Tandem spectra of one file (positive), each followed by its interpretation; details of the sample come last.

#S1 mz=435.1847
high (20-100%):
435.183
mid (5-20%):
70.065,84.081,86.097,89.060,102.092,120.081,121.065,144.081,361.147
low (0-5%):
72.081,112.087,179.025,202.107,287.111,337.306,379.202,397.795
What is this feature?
Low-mass fragments fit 144.081 C10H10N+, 121.065 C8H9O+, 120.081 C8H10N+, 112.087 C5H10N3+, 102.092 C5H12NO+, 89.060 C4H9O2+, 86.097 C5H12N+, 84.081 C5H10N+, 72.081 C4H10N+, 70.065 C4H8N+. Often a marker: 120.081 (phenylalanine immonium), 89.060 (polyethylene glycol unit), 86.097 (leucine or isoleucine immonium); isomers are possible. Retention 0.7 min.

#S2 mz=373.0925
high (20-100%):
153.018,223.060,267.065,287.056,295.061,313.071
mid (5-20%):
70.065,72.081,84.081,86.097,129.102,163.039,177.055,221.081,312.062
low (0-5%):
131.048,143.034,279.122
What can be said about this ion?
Mass differences fit C2H4O2 to 313.071. Low-mass fragments fit 129.102 C6H13N2O+, 86.097 C5H12N+, 84.081 C5H10N+, 72.081 C4H10N+, 70.065 C4H8N+. Often a marker: 86.097 (leucine or isoleucine immonium); isomers are possible. Retention 0.7 min.

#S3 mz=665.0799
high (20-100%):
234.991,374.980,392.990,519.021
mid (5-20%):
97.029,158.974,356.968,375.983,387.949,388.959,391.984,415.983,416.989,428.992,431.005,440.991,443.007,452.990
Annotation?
Mass differences fit C6H10O4 to 519.021. Low-mass fragments fit 97.029 C5H5O2+. Retention 0.9 min.

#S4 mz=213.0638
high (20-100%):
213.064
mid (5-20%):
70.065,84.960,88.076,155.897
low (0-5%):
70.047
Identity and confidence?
Tentative composition C10H10N2NaO2+. Retention 1.2 min.

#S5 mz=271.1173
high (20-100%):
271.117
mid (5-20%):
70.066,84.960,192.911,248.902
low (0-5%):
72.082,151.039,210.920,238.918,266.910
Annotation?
Likely inorganic or metal-containing ion. Retention 1.3 min.

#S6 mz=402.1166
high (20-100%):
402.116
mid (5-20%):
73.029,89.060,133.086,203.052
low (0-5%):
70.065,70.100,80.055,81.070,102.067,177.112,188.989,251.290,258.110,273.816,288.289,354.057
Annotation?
Formula candidates: C18H21NNaO8+, score 0.75. Top candidate: [M+Na]+ of C18H21NO8. Under C18H21NNaO8+: main product ions: 258.110 C13H17NNaO3+, 203.052 C6H12NaO6+, 177.112 C8H17O4+, 89.060 C4H9O2+, 81.070 C6H9+, 73.029 C3H5O2+, 70.065 C4H8N+. Retention 1.6 min.

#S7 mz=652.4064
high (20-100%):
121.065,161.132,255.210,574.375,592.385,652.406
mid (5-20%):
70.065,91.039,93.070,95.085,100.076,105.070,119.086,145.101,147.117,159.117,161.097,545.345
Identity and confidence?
Ion C35H58NO10+, likely [M+H]+ of C35H57NO10; structure open. Class: Steroids and steroid derivatives. Retention 1.7 min.
Peak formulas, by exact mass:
- m/z 70.065 C4H8N+
- m/z 91.039 C3H7O3+
- m/z 93.070 C7H9+
- m/z 95.085 C7H11+
- m/z 100.076 C5H10NO+
- m/z 105.070 C8H9+
- m/z 119.086 C9H11+
- m/z 121.065 C8H9O+
- m/z 145.101 C11H13+
- m/z 147.117 C11H15+
- m/z 159.117 C12H15+
- m/z 161.097 C11H13O+
- m/z 161.132 C12H17+
- m/z 255.210 C19H27+
- m/z 574.375 C33H52NO7+ (loss of C2H6O3)
- m/z 592.385 C33H54NO8+ (loss of C2H4O2)
- m/z 652.406 C35H58NO10+ precursor
Ranked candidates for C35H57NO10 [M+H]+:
- 0.11 CC(=O)OC1CC(CO)CNC12OC1CC3C4CCC5CC(OC6OC(CO)C(O)C(O)C6O)CCC5(C)C4CCC3(C)C1C2C (in silico)
- 0.89 none of these

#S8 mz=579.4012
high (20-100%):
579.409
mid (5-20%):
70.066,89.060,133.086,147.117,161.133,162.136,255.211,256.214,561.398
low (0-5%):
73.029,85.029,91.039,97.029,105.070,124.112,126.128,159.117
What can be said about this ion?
Low-mass fragments fit 161.133 C12H17+, 159.117 C12H15+, 147.117 C11H15+, 126.128 C8H16N+, 124.112 C8H14N+, 105.070 C8H9+, 97.029 C5H5O2+, 91.039 C3H7O3+, 89.060 C4H9O2+, 85.029 C4H5O2+, 73.029 C3H5O2+, 70.066 C4H8N+. Often a marker: 89.060 (polyethylene glycol unit), 70.066 (proline immonium); isomers are possible. Retention 2.0 min.

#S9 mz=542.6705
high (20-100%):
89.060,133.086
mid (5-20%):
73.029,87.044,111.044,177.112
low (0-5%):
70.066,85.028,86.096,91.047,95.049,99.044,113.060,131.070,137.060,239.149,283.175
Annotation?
Low-mass fragments fit 111.044 C6H7O2+, 89.060 C4H9O2+, 87.044 C4H7O2+, 73.029 C3H5O2+. Often a marker: 89.060 (polyethylene glycol unit); isomers are possible. Retention 2.1 min.

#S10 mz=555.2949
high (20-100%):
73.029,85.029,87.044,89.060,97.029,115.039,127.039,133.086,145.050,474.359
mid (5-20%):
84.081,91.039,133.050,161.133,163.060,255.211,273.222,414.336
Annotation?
Low-mass fragments fit 161.133 C12H17+, 145.050 C6H9O4+, 127.039 C6H7O3+, 115.039 C5H7O3+, 97.029 C5H5O2+, 91.039 C3H7O3+, 89.060 C4H9O2+, 87.044 C4H7O2+, 85.029 C4H5O2+, 84.081 C5H10N+, 73.029 C3H5O2+. Often a marker: 89.060 (polyethylene glycol unit); isomers are possible. Formula candidates: C25H48O11P+, score 0.39; C32H43O8+, score 0.21. Retention 2.1 min.

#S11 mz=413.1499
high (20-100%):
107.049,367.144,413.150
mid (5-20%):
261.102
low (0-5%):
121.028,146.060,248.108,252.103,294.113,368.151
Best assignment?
Ion C25H21N2O4+, likely [M+H]+ of C25H20N2O4; structure open. Retention 2.2 min.
Peak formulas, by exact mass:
- m/z 107.049 C7H7O+
- m/z 121.028 C7H5O2+
- m/z 146.060 C9H8NO+
- m/z 252.103 C16H14NO2+ (loss of C9H7NO2)
- m/z 261.102 C17H13N2O+ (loss of C8H8O3)
- m/z 294.113 C18H16NO3+ (loss of C7H5NO)
- m/z 367.144 C24H19N2O2+ (loss of CH2O2)
- m/z 413.150 C25H21N2O4+ precursor

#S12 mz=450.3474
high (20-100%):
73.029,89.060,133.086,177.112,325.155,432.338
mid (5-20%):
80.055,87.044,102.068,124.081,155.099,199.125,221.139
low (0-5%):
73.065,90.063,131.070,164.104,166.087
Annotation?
Low-mass fragments fit 89.060 C4H9O2+, 87.044 C4H7O2+, 73.029 C3H5O2+. Often a marker: 89.060 (polyethylene glycol unit); isomers are possible. Retention 2.2 min.

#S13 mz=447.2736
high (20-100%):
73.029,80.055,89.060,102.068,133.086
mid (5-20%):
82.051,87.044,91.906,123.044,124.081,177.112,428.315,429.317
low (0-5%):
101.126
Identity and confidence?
Low-mass fragments fit 89.060 C4H9O2+, 87.044 C4H7O2+, 73.029 C3H5O2+. Often a marker: 89.060 (polyethylene glycol unit); isomers are possible. Formula candidates: C26H39O6+, score 0.19. Retention 2.2 min.

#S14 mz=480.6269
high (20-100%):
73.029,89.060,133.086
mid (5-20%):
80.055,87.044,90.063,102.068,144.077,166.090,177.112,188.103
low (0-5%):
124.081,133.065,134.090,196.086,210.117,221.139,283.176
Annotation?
Low-mass fragments fit 144.077 C5H10N3O2+, 89.060 C4H9O2+, 87.044 C4H7O2+, 73.029 C3H5O2+. Often a marker: 89.060 (polyethylene glycol unit); isomers are possible. Retention 2.2 min.

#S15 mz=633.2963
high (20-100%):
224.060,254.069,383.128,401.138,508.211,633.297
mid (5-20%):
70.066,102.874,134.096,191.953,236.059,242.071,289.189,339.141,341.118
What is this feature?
Low-mass fragments fit 134.096 C9H12N+, 70.066 C4H8N+. Retention 2.3 min.

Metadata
Listed for the study as a whole: Homo sapiens, Solanum lycopersicum
Mass spectrometer: Q Exactive
Group: mixture percent fecal 1_fecal 2_tomato_serum: 20_40_20_20
Method: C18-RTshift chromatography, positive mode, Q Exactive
Material: mixture of extracts
Extract: 70/30 methanol/water, SPE
Title: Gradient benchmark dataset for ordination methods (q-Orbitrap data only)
Tags: non-targeted LC-MS/MS, metabolomics, Benchmarking dataset, Gradient benchmarking dataset
MassIVE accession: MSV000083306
